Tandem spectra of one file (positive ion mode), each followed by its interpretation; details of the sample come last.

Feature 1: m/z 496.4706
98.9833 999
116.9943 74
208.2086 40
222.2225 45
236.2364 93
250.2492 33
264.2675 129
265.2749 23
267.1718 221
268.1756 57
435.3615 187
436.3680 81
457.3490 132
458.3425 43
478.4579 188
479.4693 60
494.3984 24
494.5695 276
Ion formula C31H62NO3+; adduct and structure open. Some main peaks are unassigned, so the spectrum may be mixed. Retention time: 542 s.

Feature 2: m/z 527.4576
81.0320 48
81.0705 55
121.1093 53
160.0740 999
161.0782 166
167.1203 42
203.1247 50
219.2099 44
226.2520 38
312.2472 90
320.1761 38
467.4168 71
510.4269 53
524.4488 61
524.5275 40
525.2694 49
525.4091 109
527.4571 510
Tentatively N-lignoceroyl-5-hydroxytryptamide, CCCCCCCCCCCCCCCCCCCCCCCC(=O)NCCc1c[nH]c2ccc(O)cc12 or a related isomer (C34H58N2O2, [M+H]+). Retention time: 545 s.
Possible structures for C34H58N2O2 [M+H]+ (probability): N-lignoceroyl-5-hydroxytryptamide, CCCCCCCCCCCCCCCCCCCCCCCC(=O)NCCc1c[nH]c2ccc(O)cc12 52%; not listed 48%
Fragment ions: 81.0320: C5H5O+; 81.0705: C6H9+; 160.0740: C10H10NO+; 219.2099: C16H27+; 510.4269: C34H56NO2+; 527.4571: precursor

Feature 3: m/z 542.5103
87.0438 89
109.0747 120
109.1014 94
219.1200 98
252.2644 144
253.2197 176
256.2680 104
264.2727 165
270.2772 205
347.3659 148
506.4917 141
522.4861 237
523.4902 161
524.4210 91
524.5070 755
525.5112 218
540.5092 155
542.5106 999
Ion formula C33H68NO4+; adduct and structure open. This scan alone may not settle the call. Retention time: 545 s.

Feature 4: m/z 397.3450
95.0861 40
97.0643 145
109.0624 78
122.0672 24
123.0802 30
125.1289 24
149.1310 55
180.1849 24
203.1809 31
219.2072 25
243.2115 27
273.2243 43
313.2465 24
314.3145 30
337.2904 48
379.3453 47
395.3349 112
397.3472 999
Tentative composition C28H45O+. Retention time: 547 s.

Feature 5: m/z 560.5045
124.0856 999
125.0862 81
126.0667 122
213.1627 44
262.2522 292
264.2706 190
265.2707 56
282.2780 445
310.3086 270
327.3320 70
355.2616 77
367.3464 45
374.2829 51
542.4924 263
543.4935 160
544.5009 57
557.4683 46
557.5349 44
Ion formula C36H66NO3+; adduct and structure open. Retention time: 547 s.
Fragment ions: 213.1627: C16H21+; 262.2522: C18H32N+; 282.2780: C18H36NO+; 310.3086: C20H40NO+; 542.4924: C36H64NO2+

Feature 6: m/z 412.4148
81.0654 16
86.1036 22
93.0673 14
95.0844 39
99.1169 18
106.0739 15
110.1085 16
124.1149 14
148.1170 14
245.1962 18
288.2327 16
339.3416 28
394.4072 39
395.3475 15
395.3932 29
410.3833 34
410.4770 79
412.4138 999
Tentative composition C26H54NO2+. Retention time: 550 s.

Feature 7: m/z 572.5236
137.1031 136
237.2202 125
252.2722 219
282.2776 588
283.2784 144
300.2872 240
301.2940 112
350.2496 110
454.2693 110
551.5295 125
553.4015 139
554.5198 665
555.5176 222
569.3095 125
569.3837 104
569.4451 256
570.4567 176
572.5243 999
Tentative composition C34H70NO5+. Retention time: 550 s.

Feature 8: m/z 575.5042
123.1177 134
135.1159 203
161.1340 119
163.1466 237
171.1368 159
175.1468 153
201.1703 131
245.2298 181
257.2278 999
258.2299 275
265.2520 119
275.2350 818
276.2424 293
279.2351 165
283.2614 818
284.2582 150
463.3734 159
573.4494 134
Tentative composition C37H67O4+. Retention time: 553 s.
Fragment ions: 135.1159: C10H15+; 163.1466: C12H19+; 171.1368: C10H19O2+; 175.1468: C13H19+; 265.2520: C18H33O+; 275.2350: C19H31O+; 283.2614: C18H35O2+; 463.3734: C29H51O4+

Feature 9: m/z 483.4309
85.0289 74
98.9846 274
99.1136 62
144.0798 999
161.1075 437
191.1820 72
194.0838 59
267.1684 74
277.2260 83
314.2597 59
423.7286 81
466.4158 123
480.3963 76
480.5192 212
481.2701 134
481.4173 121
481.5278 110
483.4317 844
Likely Tryptamide 482.4, CCCCCCCCCCCCCCCCCCCCCC(=O)NCCc1c[nH]c2ccccc12 or a close isomer (C32H54N2O, [M+H]+). Class: Indoles and derivatives. Retention time: 554 s.
Possible structures for C32H54N2O [M+H]+ (probability): Tryptamide 482.4, CCCCCCCCCCCCCCCCCCCCCC(=O)NCCc1c[nH]c2ccccc12 74%; N-(2-indol-1-ylethyl)docosanamide, CCCCCCCCCCCCCCCCCCCCCC(=O)NCCn1ccc2ccccc21 3%; not listed 23%
Fragment ions: 144.0798: C10H10N+; 161.1075: C10H13N2+; 277.2260: C17H29N2O+; 483.4317: precursor

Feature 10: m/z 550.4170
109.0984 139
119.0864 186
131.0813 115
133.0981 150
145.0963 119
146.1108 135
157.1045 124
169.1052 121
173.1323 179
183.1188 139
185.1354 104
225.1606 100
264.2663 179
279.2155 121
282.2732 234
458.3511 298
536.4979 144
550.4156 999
Small ions: 173.1323 C13H17+. Retention time: 559 s.

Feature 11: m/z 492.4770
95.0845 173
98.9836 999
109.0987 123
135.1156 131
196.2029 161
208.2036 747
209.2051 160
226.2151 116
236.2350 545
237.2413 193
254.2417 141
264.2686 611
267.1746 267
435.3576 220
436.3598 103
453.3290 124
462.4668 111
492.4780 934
Tentative composition C32H62NO2+. This scan alone may not settle the call. Retention time: 560 s.

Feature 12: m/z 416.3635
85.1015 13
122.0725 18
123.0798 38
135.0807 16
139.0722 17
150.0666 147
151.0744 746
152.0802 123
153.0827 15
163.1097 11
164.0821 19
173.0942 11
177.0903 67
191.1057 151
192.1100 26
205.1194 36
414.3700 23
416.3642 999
Ranked ion formulas (unconfirmed): C26H46N3O+, score 0.17. Retention time: 564 s.

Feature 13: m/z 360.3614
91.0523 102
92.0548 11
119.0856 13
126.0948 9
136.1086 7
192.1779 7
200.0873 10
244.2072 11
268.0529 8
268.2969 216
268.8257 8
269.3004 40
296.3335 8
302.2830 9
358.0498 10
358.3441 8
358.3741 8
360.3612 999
Tentatively Cetalkonium, CCCCCCCCCCCCCCCC[N+](C)(C)Cc1ccccc1 or a related isomer (C25H46N, [M]+). This scan alone may not settle the call. Retention time: 565 s.
Possible structures (probability): Cetalkonium, CCCCCCCCCCCCCCCC[N+](C)(C)Cc1ccccc1 as [M]+ 60%; N-benzyloctadecan-1-amine, CCCCCCCCCCCCCCCCCCNCc1ccccc1 as [M+H]+ 3%; not listed 37%
Fragment ions: 119.0856: C9H11+; 268.2969: C18H38N+; 302.2830: C21H36N+; 360.3612: precursor

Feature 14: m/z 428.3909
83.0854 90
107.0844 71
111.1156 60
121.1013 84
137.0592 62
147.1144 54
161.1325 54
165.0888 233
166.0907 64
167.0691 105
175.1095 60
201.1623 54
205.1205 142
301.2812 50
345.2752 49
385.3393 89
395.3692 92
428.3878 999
Small ions: 161.1325 C12H17+, 121.1013 C9H13+, 111.1156 C8H15+, 83.0854 C6H11+. Retention time: 566 s.

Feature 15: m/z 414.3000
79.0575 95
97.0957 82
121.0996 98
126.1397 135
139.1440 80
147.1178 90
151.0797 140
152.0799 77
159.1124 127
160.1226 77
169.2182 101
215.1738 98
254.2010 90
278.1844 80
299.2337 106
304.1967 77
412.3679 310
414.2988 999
Tentative composition C26H40NO3+. Retention time: 569 s.

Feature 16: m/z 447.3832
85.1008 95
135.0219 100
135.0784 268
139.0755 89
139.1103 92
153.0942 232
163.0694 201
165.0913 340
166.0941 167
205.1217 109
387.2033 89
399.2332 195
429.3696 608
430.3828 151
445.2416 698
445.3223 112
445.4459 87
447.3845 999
Tentative composition C29H51O3+. Retention time: 570 s.

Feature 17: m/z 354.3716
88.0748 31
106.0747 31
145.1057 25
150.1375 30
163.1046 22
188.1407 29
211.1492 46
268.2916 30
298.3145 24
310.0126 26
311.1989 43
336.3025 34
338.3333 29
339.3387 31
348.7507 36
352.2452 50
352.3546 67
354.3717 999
Tentative composition C23H48NO+. This scan alone may not settle the call. Retention time: 571 s.

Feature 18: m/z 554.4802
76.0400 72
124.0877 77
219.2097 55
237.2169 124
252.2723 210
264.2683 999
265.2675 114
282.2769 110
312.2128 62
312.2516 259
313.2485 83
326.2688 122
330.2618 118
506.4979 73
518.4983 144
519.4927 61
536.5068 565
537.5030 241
Tentatively CC(C)CCCCCCCCCCCC(=O)OC(CCCCCCCCCCC(C)C)CC(=O)NCC(=O)O or a related isomer (C33H63NO5, [M+H]+). Class: Carboxylic acids and derivatives. This scan alone may not settle the call. Retention time: 572 s.
Possible structures for C33H63NO5 [M+H]+ (probability): CC(C)CCCCCCCCCCCC(=O)OC(CCCCCCCCCCC(C)C)CC(=O)NCC(=O)O 14%; Topostin B-553, CCCCCCCCCCCCCC(CC(=O)NCC(=O)O)OC(=O)CCCCCCCCCCCC(C)C 9%; not listed 77%
Fragment ions: 76.0400: C2H6NO2+; 219.2097: C16H27+; 264.2683: C18H34N+; 282.2769: C18H36NO+; 312.2128: C17H30NO4+; 312.2516: C18H34NO3+; 326.2688: C19H36NO3+; 330.2618: C18H36NO4+

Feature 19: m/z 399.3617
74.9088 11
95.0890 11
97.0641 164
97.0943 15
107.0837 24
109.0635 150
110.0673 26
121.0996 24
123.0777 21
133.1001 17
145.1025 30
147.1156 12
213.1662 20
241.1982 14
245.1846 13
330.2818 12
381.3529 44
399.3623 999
Likely formula C28H46O ([M+H]+, ion C28H47O+). Class: Steroids and steroid derivatives. This scan alone may not settle the call. Retention time: 575 s.
Possible structures for C28H46O [M+H]+ (probability): campest-4-en-3-one, CC(C)C(C)CCC(C)C1CCC2C3CCC4=CC(=O)CCC4(C)C3CCC12C 43%; CCC(C)CCCC(C)C1CCC2C3CCC4=CC(=O)CCC4(C)C3CCC12C 9%; CCC(CCCC1CCC2C3CCC4=CC(=O)CCC4(C)C3CCC12C)C(C)C 4%; CC(C)CCCC(C)C1CCC2C3C(C)CC4=CC(=O)CCC4(C)C3CCC12C 4%; CC(C)CCCC(C)C1CCC2C3CC(C)C4=CC(=O)CCC4(C)C3CCC12C 4%; not listed 36%
Fragment ions: 97.0641: C6H9O+; 107.0837: C8H11+; 109.0635: C7H9O+; 121.0996: C9H13+; 133.1001: C10H13+; 147.1156: C11H15+; 399.3623: precursor

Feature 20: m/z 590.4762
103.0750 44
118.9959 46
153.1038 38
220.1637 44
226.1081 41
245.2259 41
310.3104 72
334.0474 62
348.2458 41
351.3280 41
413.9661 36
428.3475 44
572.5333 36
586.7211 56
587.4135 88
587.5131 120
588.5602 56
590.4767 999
Tentative composition C34H65NNaO5+. This ion alone may not settle the call. Retention time: 584 s.

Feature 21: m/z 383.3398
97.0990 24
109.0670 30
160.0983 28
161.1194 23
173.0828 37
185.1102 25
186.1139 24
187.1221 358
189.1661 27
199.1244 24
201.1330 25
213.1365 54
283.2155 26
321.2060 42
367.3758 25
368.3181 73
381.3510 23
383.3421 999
Tentative composition C26H43N2+. This scan alone may not settle the call. Retention time: 588 s.
Fragment ions: 187.1221: C12H15N2+; 213.1365: C14H17N2+; 283.2155: C19H27N2+; 383.3421: precursor

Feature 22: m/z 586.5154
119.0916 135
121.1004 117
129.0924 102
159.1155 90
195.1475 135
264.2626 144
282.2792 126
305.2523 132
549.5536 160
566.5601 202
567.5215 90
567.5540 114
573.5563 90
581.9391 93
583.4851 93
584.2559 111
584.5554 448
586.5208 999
Tentative composition C38H68NO3+. This scan alone may not settle the call. Retention time: 600 s.

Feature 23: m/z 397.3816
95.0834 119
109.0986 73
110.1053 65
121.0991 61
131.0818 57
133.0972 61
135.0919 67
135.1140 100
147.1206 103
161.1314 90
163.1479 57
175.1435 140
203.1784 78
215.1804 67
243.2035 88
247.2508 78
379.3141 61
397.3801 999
Ion formula C29H49+; adduct and structure open. This scan alone may not settle the call. Retention time: 611 s.

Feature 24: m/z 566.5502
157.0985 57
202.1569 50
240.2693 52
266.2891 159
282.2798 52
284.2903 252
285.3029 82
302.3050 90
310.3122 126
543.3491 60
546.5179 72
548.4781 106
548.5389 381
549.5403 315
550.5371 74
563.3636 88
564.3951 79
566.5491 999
Likely formula C36H71NO3 ([M+H]+, ion C36H72NO3+). Retention time: 614 s.

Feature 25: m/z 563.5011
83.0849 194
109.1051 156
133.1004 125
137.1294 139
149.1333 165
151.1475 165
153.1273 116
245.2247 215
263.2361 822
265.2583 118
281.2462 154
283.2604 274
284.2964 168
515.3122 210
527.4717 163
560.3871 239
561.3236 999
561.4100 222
Tentative composition C36H67O4+. Retention time: 617 s.
Fragment ions: 83.0849: C6H11+; 133.1004: C10H13+; 151.1475: C11H19+; 153.1273: C10H17O+; 245.2247: C18H29+; 263.2361: C18H31O+; 281.2462: C18H33O2+; 283.2604: C18H35O2+

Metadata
Sample origin: Homo sapiens
Instrument: maXis impact HD
Extract: 90% ethanol-water
Method: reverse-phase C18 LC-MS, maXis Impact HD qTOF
Material: stool (fecal swab)
Title: American Gut Phase 1 - Metabolomics
MassIVE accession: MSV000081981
